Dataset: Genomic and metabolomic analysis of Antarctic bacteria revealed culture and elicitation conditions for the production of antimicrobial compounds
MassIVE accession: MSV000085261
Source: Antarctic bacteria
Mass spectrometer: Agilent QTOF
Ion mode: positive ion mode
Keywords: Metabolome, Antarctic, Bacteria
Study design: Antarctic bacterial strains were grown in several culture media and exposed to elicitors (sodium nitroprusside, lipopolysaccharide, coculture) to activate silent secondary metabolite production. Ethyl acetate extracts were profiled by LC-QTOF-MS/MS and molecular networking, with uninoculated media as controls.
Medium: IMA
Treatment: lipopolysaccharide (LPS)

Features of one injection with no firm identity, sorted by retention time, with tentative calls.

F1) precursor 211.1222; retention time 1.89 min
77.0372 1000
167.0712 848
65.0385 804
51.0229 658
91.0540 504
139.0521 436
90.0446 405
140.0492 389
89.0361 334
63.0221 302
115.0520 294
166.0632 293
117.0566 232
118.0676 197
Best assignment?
C14H15N2+; most likely C14H14N2 as [M+H]+. No structure assigned. (p = 0.88).
Chance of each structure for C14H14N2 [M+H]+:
0.07 N,N-diphenylaziridin-1-amine, c1ccc(N(c2ccccc2)N2CC2)cc1
0.05 2-ethenyl-1,1-diphenylhydrazine, C=CNN(c1ccccc1)c1ccccc1
0.88 not listed
Annotated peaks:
166.0632: C12H8N+ (loss of C2H7N)
140.0492: C10H6N+ (loss of C4H9N)
139.0521: C11H7+ (loss of C3H8N2)
91.0540: C7H7+ (loss of C7H8N2)
77.0372: C6H5+ (loss of C8H10N2)
65.0385: C5H5+ (loss of C9H10N2)
63.0221: C5H3+ (loss of C9H12N2)
51.0229: C4H3+ (loss of C10H12N2)

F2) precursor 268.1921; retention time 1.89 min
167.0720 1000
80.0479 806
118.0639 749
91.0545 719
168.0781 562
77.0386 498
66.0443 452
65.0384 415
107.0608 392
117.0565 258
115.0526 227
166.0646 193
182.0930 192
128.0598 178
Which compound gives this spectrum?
Fragments with one fitting formula: 91.0545 C7H7+, 77.0386 C6H5+. Commonly read as 91.0545 (benzyl or tropylium), though other structures fit.

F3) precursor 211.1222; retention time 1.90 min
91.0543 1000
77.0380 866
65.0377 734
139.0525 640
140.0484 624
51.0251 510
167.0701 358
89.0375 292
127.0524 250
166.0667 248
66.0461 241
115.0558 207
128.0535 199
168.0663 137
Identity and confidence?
C14H15N2+; most likely C14H14N2 as [M+H]+. No structure assigned. (p = 0.88).
Chance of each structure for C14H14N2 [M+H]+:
0.07 N,N-diphenylaziridin-1-amine, c1ccc(N(c2ccccc2)N2CC2)cc1
0.05 2-ethenyl-1,1-diphenylhydrazine, C=CNN(c1ccccc1)c1ccccc1
0.88 not listed
Annotated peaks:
140.0484: C10H6N+ (loss of C4H9N)
139.0525: C11H7+ (loss of C3H8N2)
127.0524: C10H7+ (loss of C4H8N2)
91.0543: C7H7+ (loss of C7H8N2)
89.0375: C7H5+ (loss of C7H10N2)
77.0380: C6H5+ (loss of C8H10N2)
65.0377: C5H5+ (loss of C9H10N2)

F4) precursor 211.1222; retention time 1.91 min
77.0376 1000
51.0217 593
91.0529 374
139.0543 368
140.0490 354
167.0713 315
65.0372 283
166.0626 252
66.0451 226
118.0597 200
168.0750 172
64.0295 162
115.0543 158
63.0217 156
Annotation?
C14H15N2+; most likely C14H14N2 as [M+H]+. No structure assigned. (p = 0.87).
Chance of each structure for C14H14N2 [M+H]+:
0.07 N,N-diphenylaziridin-1-amine, c1ccc(N(c2ccccc2)N2CC2)cc1
0.05 2-ethenyl-1,1-diphenylhydrazine, C=CNN(c1ccccc1)c1ccccc1
0.88 not listed
Annotated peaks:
140.0490: C10H6N+ (loss of C4H9N)
139.0543: C11H7+ (loss of C3H8N2)
115.0543: C9H7+ (loss of C5H8N2)
91.0529: C7H7+ (loss of C7H8N2)
77.0376: C6H5+ (loss of C8H10N2)
65.0372: C5H5+ (loss of C9H10N2)
63.0217: C5H3+ (loss of C9H12N2)
51.0217: C4H3+ (loss of C10H12N2)

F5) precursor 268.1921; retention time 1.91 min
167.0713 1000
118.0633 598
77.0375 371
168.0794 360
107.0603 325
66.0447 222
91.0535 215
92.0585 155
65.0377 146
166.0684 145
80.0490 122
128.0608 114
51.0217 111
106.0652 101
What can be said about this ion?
Fragments with one fitting formula: 106.0652 C7H8N+. Tentative formulas, best first: C15H26NO3+, score 0.18.

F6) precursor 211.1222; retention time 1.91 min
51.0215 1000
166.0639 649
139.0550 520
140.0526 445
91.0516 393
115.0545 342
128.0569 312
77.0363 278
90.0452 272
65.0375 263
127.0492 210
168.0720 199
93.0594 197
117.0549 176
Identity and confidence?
C14H15N2+; most likely C14H14N2 as [M+H]+. No structure assigned. A better scan would help confirm this. (p = 0.81).
Annotated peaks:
166.0639: C12H8N+ (loss of C2H7N)
139.0550: C11H7+ (loss of C3H8N2)
115.0545: C9H7+ (loss of C5H8N2)
65.0375: C5H5+ (loss of C9H10N2)
51.0215: C4H3+ (loss of C10H12N2)

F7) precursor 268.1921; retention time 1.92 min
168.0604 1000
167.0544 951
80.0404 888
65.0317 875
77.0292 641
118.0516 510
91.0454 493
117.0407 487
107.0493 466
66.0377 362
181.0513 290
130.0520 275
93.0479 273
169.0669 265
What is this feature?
Unassigned.

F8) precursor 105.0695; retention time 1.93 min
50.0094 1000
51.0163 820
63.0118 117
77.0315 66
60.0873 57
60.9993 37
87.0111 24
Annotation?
Ion formula C8H9+; adduct and structure open. Some main peaks are unassigned, so the spectrum may be mixed.
